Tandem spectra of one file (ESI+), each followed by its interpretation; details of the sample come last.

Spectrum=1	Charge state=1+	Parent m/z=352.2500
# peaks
67.0547 32 C5H7+ / 81.0702 55 C6H9+ / 93.0701 38 C7H9+ / 95.0856 51 C7H11+ / 107.0856 34 C8H11+ / 109.1013 40 C8H13+
121.1013 36 C9H13+ / 123.1169 29 C9H15+ / 135.1170 33 C10H15+ / 173.1328 27 C13H17+ / 243.2110 53 C18H27+ / 253.1951 43 C19H25+ (loss of CH9NO4)
261.2216 58 C18H29O+ (loss of C2H5NO3) / 271.2057 100 C19H27O+ (loss of CH7NO3) / 289.2157 45 C19H29O2+ (loss of CH5NO2) / 299.2006 30 C20H27O2+ (loss of 2 H2O + NH3) / 317.2117 35 C20H29O3+ (loss of H2O + NH3) / 335.2218 27 C20H31O4+ (loss of NH3)
END
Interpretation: Best ion formula, uncertain: C20H34NO4+. This scan alone may not settle the call. RT = 5.0 min

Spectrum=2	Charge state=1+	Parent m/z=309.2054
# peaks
67.0546 26 C5H7+ / 69.0703 23 C5H9+ / 71.0859 26 C5H11+ / 81.0702 43 C6H9+ / 93.0700 32 C7H9+ / 95.0856 39 C7H11+
99.0808 25 C6H11O+ / 105.0700 24 C8H9+ / 107.0857 28 C8H11+ / 109.1013 27 C8H13+ / 139.0755 39 C8H11O2+ / 151.1124 25 C10H15O+
167.0707 24 C9H11O3+ / 193.1227 70 C12H17O2+ / 245.1904 24 C17H25O+ (loss of CH2O2 + H2O) / 273.1844 37 C18H25O2+ (loss of 2 H2O) / 291.1953 100 C18H27O3+ (loss of H2O) / 309.2069 60 C18H29O4+ precursor
END
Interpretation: Tentatively the lipid FA 18:4;O2 (C18H28O4, [M+H]+). RT = 4.8 min

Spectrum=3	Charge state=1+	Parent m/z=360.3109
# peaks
67.0547 35 C5H7+ / 71.0861 30 C5H11+ / 81.0702 45 C6H9+ / 93.0702 23 C7H9+ / 95.0857 57 C7H11+ / 97.1013 27 C7H13+
99.0809 37 C6H11O+ / 107.0855 30 C8H11+ / 109.1014 76 C8H13+ / 121.1015 27 C9H13+ / 125.0965 23 C8H13O+ / 137.0965 22 C9H13O+
155.1069 34 C9H15O2+ / 164.0706 37 / 189.1124 50 C9H17O4+ / 279.2319 100 C18H31O2+ (loss of C2H11NO2) / 297.2430 91 C18H33O3+ (loss of C2H9NO) / 298.2451 22
END
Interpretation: Likely formula C20H38O4 ([M+NH4]+, ion C20H42NO4+). RT = 4.9 min

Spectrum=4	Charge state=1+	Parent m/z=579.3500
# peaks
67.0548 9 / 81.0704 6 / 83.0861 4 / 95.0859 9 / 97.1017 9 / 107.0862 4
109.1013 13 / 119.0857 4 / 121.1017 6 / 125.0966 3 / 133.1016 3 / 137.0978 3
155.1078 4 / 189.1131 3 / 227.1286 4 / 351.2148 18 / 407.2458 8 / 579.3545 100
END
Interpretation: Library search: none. Ranked ion formulas (unconfirmed): C32H51O9+ (score 0.14, explains 92%). Fragments with one fitting formula: 155.1078 C9H15O2+, 133.1016 C10H13+, 125.0966 C8H13O+, 121.1017 C9H13+, 119.0857 C9H11+, 109.1013 C8H13+, 107.0862 C8H11+, 97.1017 C7H13+, 95.0859 C7H11+, 83.0861 C6H11+, 81.0704 C6H9+, 67.0548 C5H7+. RT = 4.9 min

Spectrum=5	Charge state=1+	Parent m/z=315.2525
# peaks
67.0547 51 C5H7+ / 69.0703 19 C5H9+ / 71.0859 42 C5H11+ / 81.0702 85 C6H9+ / 85.1014 42 C6H13+ / 93.0701 21 C7H9+
95.0857 81 C7H11+ / 99.0806 41 C6H11O+ / 107.0856 22 C8H11+ / 109.1013 39 C8H13+ / 113.0962 52 C7H13O+ / 123.1169 23 C9H15+
133.1013 25 C10H13+ / 147.1170 27 C11H15+ / 149.1327 21 C11H17+ / 269.1900 25 / 279.2317 100 C18H31O2+ (loss of 2 H2O) / 280.2350 21
END
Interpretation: Likely formula C18H34O4 ([M+H]+, ion C18H35O4+). RT = 4.8 min

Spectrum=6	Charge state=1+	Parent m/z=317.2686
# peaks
55.0548 29 C4H7+ / 57.0704 33 C4H9+ / 69.0703 92 C5H9+ / 81.0701 46 C6H9+ / 83.0858 89 C6H11+ / 95.0856 43 C7H11+
97.1013 100 C7H13+ / 109.1013 33 C8H13+ / 111.1170 50 C8H15+ / 121.1013 22 C9H13+ / 123.1169 21 C9H15+ / 133.1013 27 C10H13+
147.1170 26 C11H15+ / 149.1327 19 C11H17+ / 161.1327 24 C12H17+ / 175.1484 21 / 245.2266 49 C18H29+ (loss of H8O4) / 263.2368 43 C18H31O+ (loss of 3 H2O)
END
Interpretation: Likely 9,10-Dihydroxystearic acid, CCCCCCCCC(O)C(O)CCCCCCCC(=O)O or a close isomer (C18H36O4, [M+H]+). Class: Fatty Acyls. RT = 4.7 min

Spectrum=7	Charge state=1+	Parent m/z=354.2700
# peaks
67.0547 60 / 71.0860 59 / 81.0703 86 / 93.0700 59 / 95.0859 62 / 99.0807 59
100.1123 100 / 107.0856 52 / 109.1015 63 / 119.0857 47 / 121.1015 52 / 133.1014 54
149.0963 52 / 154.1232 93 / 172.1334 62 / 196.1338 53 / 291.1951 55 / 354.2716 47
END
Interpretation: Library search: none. No confident formula. Fragments with one fitting formula: 154.1232 C9H16NO+, 133.1014 C10H13+, 121.1015 C9H13+, 119.0857 C9H11+, 109.1015 C8H13+, 107.0856 C8H11+, 100.1123 C6H14N+, 95.0859 C7H11+, 93.0700 C7H9+, 81.0703 C6H9+, 71.0860 C5H11+, 67.0547 C5H7+. RT = 4.9 min

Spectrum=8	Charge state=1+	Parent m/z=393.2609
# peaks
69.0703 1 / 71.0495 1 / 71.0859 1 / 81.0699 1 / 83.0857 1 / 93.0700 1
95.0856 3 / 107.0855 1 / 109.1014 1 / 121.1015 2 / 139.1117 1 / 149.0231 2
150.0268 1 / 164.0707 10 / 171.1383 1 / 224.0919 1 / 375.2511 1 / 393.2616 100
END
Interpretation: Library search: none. No confident formula. Fragments with one fitting formula: 121.1015 C9H13+, 109.1014 C8H13+, 107.0855 C8H11+, 95.0856 C7H11+, 93.0700 C7H9+, 83.0857 C6H11+, 81.0699 C6H9+, 71.0859 C5H11+, 71.0495 C4H7O+, 69.0703 C5H9+. RT = 5.0 min

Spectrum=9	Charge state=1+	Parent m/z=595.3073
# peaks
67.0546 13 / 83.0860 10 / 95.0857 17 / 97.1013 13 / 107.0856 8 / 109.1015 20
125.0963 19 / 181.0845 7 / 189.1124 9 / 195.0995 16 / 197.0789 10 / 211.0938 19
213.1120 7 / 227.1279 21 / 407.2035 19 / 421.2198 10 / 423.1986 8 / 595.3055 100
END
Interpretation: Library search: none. Ranked ion formulas (unconfirmed): C29H48NaO11+ (score 0.11, explains 100%). Fragments with one fitting formula: 109.1015 C8H13+, 107.0856 C8H11+, 97.1013 C7H13+, 95.0857 C7H11+, 83.0860 C6H11+, 67.0546 C5H7+. RT = 5.0 min

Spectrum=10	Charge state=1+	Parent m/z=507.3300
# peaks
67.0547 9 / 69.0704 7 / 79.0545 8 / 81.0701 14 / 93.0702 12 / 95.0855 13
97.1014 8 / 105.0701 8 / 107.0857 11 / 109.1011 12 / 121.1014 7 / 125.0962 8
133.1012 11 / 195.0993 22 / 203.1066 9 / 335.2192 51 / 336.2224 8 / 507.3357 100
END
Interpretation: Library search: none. No confident formula. Fragments with one fitting formula: 133.1012 C10H13+, 121.1014 C9H13+, 109.1011 C8H13+, 107.0857 C8H11+, 105.0701 C8H9+, 97.1014 C7H13+, 95.0855 C7H11+, 93.0702 C7H9+, 81.0701 C6H9+, 79.0545 C6H7+, 69.0704 C5H9+, 67.0547 C5H7+. RT = 5.0 min

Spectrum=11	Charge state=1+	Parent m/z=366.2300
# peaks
59.0609 19 / 71.0859 11 C5H11+ / 95.0856 15 C7H11+ / 99.0806 11 C6H11O+ / 107.0860 13 C8H11+ / 196.0879 11 C14H12O+•
241.1951 17 C18H25+ / 257.1901 38 C18H25O+ / 271.2068 10 C19H27O+ (loss of CH5NO4) / 275.2010 14 C18H27O2+ (loss of C2H5NO3) / 285.1847 59 C19H25O2+ (loss of CH7NO3) / 286.1888 13
293.2110 19 C18H29O3+ (loss of C2H3NO2) / 303.1956 50 C19H27O3+ (loss of CH5NO2) / 304.1995 10 / 325.1765 22 / 325.2721 26 / 366.2302 100 C20H32NO5+ precursor
END
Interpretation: Best ion formula, uncertain: C20H32NO5+. RT = 4.8 min

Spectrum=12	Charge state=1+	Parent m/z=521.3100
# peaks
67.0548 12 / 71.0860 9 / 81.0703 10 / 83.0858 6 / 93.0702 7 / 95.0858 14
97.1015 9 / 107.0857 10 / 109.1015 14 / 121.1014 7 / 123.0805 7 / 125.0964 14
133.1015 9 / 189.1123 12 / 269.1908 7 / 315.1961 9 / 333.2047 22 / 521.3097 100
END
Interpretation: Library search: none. Ranked ion formulas (unconfirmed): C29H45O8+ (score 0.48, explains 100%). Fragments with one fitting formula: 133.1015 C10H13+, 121.1014 C9H13+, 109.1015 C8H13+, 107.0857 C8H11+, 97.1015 C7H13+, 95.0858 C7H11+, 93.0702 C7H9+, 83.0858 C6H11+, 81.0703 C6H9+, 71.0860 C5H11+, 67.0548 C5H7+. RT = 4.9 min

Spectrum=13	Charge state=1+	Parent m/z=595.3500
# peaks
67.0547 4 C5H7+ / 83.0858 3 C6H11+ / 95.0857 9 C7H11+ / 97.1015 4 C7H13+ / 107.0856 3 C8H11+ / 109.1014 10 C8H13+
119.0858 3 C9H11+ / 125.0963 8 C8H13O+ / 137.0597 3 C8H9O2+ / 173.1171 4 C9H17O3+ / 211.0947 3 / 227.1282 3 C12H19O4+
311.1981 12 / 351.2149 11 C20H31O5+ / 367.2097 3 C20H31O6+ / 407.2422 3 C23H35O6+ / 439.2282 3 / 595.3461 100 C32H51O10+ precursor
END
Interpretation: Best ion formula, uncertain: C32H51O10+. This scan alone may not settle the call. RT = 4.8 min

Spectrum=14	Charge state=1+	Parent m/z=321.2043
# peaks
71.0859 5 C5H11+ / 81.0702 5 C6H9+ / 93.0701 5 C7H9+ / 95.0856 6 C7H11+ / 99.0806 5 C6H11O+ / 105.0699 3 C8H9+
107.0856 5 C8H11+ / 109.0651 3 C7H9O+ / 109.1014 5 C8H13+ / 119.0859 3 C9H11+ / 133.1013 4 C10H13+ / 149.0964 4 C10H13O+
165.1277 8 C11H17O+ / 257.1904 4 C18H25O+ (loss of CH2O2 + H2O) / 261.2216 4 / 303.1959 3 C19H27O3+ (loss of H2O) / 303.2321 7 / 321.2047 100 C19H29O4+ precursor
END
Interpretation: Best ion formula, uncertain: C19H29O4+. This scan alone may not settle the call. RT = 4.9 min

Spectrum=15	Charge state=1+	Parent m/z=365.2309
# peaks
59.0609 21 / 81.0702 20 C6H9+ / 95.0857 25 C7H11+ / 107.0856 30 C8H11+ / 109.1014 27 C8H13+ / 113.0964 25 C7H13O+
121.1014 36 C9H13+ / 165.0915 21 C10H13O2+ / 181.1225 25 C11H17O2+ / 195.0997 19 / 237.1111 29 C13H17O4+ / 289.2155 28 C19H29O2+ (loss of C2H4O3)
291.1949 19 C18H27O3+ (loss of C3H6O2) / 301.2159 19 C20H29O2+ (loss of CH2O2 + H2O) / 301.2524 29 / 325.1769 29 / 347.2233 23 C21H31O4+ (loss of H2O) / 365.2309 100 C21H33O5+ precursor
END
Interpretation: Best ion formula, uncertain: C21H33O5+. RT = 5.0 min

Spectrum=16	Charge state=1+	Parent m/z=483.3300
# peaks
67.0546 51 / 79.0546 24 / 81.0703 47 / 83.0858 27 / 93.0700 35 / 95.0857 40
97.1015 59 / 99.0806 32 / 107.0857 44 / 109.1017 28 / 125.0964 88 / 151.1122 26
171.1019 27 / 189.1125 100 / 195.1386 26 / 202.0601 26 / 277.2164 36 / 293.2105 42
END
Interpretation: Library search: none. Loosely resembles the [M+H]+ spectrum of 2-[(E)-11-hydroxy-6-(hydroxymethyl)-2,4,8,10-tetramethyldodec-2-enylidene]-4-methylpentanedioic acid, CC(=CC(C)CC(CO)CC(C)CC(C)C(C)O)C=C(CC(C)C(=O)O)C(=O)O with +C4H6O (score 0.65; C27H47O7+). Ranked ion formulas (unconfirmed): C27H47O7+ (score 0.27, explains 96%). Fragments with one fitting formula: 151.1122 C10H15O+, 109.1017 C8H13+, 107.0857 C8H11+, 97.1015 C7H13+, 95.0857 C7H11+, 93.0700 C7H9+, 83.0858 C6H11+, 81.0703 C6H9+, 79.0546 C6H7+, 67.0546 C5H7+. RT = 4.8 min

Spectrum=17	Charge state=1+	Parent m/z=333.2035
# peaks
57.0704 8 C4H9+ / 69.0703 6 C5H9+ / 81.0702 10 C6H9+ / 95.0856 8 C7H11+ / 109.1013 9 C8H13+ / 133.1013 6 C10H13+
149.0600 12 C9H9O2+ / 185.1326 7 / 209.1328 6 C16H17+ / 241.1954 30 C18H25+ (loss of H5NaO4) / 242.1985 7 / 251.1798 7
269.1899 33 / 270.1935 9 / 287.2004 9 / 297.1844 7 / 315.1957 6 / 333.2041 100 C18H30NaO4+ precursor
END
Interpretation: Ion formula C18H30NaO4+; adduct and structure open. This ion alone may not settle the call. RT = 5.0 min

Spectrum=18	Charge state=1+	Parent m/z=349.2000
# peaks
81.0701 7 C6H9+ / 83.0859 5 C6H11+ / 95.0857 10 C7H11+ / 97.1014 8 C7H13+ / 109.1013 9 C8H13+ / 111.1170 5 C8H15+
145.1013 5 C11H13+ / 241.1949 7 C18H25+ / 257.1900 6 C18H25O+ (loss of C2H4O4) / 269.1899 13 C19H25O+ (loss of CH4O4) / 285.1849 7 C19H25O2+ (loss of CH2O2 + H2O) / 287.1991 6 C19H27O2+ (loss of CH2O3)
303.1945 5 C19H27O3+ (loss of CH2O2) / 307.1660 13 / 309.1814 9 / 315.1947 6 / 331.1896 6 C20H27O4+ (loss of H2O) / 349.1992 100 C20H29O5+ precursor
END
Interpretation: Likely formula C20H28O5 ([M+H]+, ion C20H29O5+). This scan alone may not settle the call. RT = 4.8 min.
Chance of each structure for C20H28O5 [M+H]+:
- 16% Gibberellin A53, C=C1CC23CC1(O)CCC2C1(C)CCCC(C)(C(=O)O)C1C3C(=O)O
- 9% Gibberellin A112, C=C1CC23CC1C(O)CC2C1(C)CCCC(C)(C(=O)O)C1C3C(=O)O
- 6% C=C1CC23CC1CCC2C1(CO)CCCC(C)(C(=O)O)C1C3C(=O)O
- 5% Gibberellin A14, C=C1CC23CC1CCC2C1(C)CCC(O)C(C)(C(=O)O)C1C3C(=O)O
- 3% C=C1CC23CC1CCC2C1(C)CCCC(C)(C(=O)O)C1(O)C3C(=O)O
- 61% none of these

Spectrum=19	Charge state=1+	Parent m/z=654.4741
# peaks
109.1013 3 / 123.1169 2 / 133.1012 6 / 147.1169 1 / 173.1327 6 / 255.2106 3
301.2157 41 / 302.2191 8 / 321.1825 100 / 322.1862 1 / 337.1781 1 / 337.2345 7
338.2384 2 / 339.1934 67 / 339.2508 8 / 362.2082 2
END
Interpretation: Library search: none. No confident formula. Fragments with one fitting formula: 173.1327 C13H17+, 133.1012 C10H13+. RT = 5.0 min

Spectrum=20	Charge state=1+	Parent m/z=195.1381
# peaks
67.0547 27 C5H7+ / 79.0545 14 C6H7+ / 81.0702 39 C6H9+ / 93.0701 29 C7H9+ / 95.0493 65 C6H7O+ / 95.0856 16 C7H11+
107.0856 12 C8H11+ (loss of C4H8O2) / 113.9639 29 / 123.0807 11 C8H11O+ (loss of C4H8O) / 131.9745 14 / 133.1013 11 C10H13+ (loss of C2H6O2) / 135.1170 16 C10H15+ (loss of C2H4O2)
149.0601 20 / 149.1328 14 C11H17+ (loss of CH2O2) / 159.1171 12 C12H15+ (loss of 2 H2O) / 167.0706 100 / 168.0739 11 / 195.1384 14 C12H19O2+ precursor
END
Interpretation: Ion formula C12H19O2+; adduct and structure open. RT = 4.9 min

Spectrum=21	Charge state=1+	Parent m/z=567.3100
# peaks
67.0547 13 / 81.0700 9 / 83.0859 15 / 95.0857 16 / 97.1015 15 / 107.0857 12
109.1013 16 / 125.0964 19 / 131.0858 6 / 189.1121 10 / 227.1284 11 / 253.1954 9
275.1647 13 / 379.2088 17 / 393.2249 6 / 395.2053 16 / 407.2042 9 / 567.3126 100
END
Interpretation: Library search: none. No confident formula. Fragments with one fitting formula: 131.0858 C10H11+, 109.1013 C8H13+, 107.0857 C8H11+, 97.1015 C7H13+, 95.0857 C7H11+, 83.0859 C6H11+, 81.0700 C6H9+, 67.0547 C5H7+. RT = 4.9 min

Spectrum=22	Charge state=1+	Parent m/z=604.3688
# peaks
67.0547 18 C5H7+ / 83.0857 10 C6H11+ / 97.1013 34 C7H13+ / 107.0856 10 C8H11+ / 109.1013 27 C8H13+ / 125.0962 52 C8H13O+
153.0912 7 C9H13O2+ / 171.1018 13 C9H15O3+ / 173.1175 9 C9H17O3+ / 189.1123 48 C9H17O4+ / 227.1281 100 C12H19O4+ / 228.1313 11
381.2274 9 C21H33O6+ / 397.2223 21 C21H33O7+ / 399.2382 44 C21H35O7+ / 400.2414 10 / 415.2328 19 C21H35O8+ / 569.3322 10 C30H49O10+ (loss of H2O + NH3)
END
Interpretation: Best ion formula, uncertain: C30H54NO11+. RT = 5.0 min

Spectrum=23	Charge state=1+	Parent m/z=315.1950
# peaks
67.0547 31 C5H7+ / 71.0859 22 C5H11+ / 81.0702 51 C6H9+ / 85.1014 23 C6H13+ / 95.0857 54 C7H11+ / 99.0806 22 C6H11O+
107.0857 14 C8H11+ / 109.1013 28 C8H13+ / 113.0962 26 C7H13O+ / 121.1013 14 C9H13+ / 133.1013 18 C10H13+ / 147.0806 17 C10H11O+
147.1170 16 C11H15+ / 149.0963 18 C10H13O+ / 161.0963 17 C11H13O+ / 269.1899 25 / 279.2317 47 / 315.1954 100 C18H28NaO3+ precursor
END
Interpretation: Best ion formula, uncertain: C18H28NaO3+. RT = 4.8 min

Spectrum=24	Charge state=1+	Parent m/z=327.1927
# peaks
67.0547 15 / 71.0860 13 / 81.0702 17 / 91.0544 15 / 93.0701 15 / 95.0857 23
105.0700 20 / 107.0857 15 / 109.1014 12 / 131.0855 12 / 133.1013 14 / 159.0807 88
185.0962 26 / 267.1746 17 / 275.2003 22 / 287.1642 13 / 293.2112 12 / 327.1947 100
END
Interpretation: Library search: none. Ranked ion formulas (unconfirmed): C19H28NaO3+ (score 0.09, explains 96%). Fragments with one fitting formula: 133.1013 C10H13+, 131.0855 C10H11+, 109.1014 C8H13+, 107.0857 C8H11+, 105.0700 C8H9+, 95.0857 C7H11+, 93.0701 C7H9+, 91.0544 C7H7+, 81.0702 C6H9+, 71.0860 C5H11+, 67.0547 C5H7+. Possible markers: 91.0544 (benzyl or tropylium). RT = 4.7 min

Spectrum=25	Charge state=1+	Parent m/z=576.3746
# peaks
55.0548 18 C4H7+ / 67.0546 44 C5H7+ / 83.0858 22 C6H11+ / 97.1013 66 C7H13+ / 107.0856 27 C8H11+ / 109.1013 81 C8H13+
125.0962 100 C8H13O+ / 171.1020 18 C9H15O3+ / 173.1174 24 C9H17O3+ / 189.1122 79 C9H17O4+ / 227.1279 91 C12H19O4+ / 229.1435 40 C12H21O4+
245.1381 22 C12H21O5+ / 369.2274 50 C20H33O6+ / 371.2432 27 C20H35O6+ / 387.2382 24 C20H35O7+ / 399.2378 51 C21H35O7+ / 541.3381 25 C29H49O9+ (loss of H2O + NH3)
END
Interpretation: Best ion formula, uncertain: C29H54NO10+. RT = 5.0 min

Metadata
Mass spectrometer: Q Exactive
Study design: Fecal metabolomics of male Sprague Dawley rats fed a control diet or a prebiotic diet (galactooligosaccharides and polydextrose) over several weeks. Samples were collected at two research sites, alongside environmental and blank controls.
Run details: run type: medium control; material: bedding
Dataset: ONR RatStudy
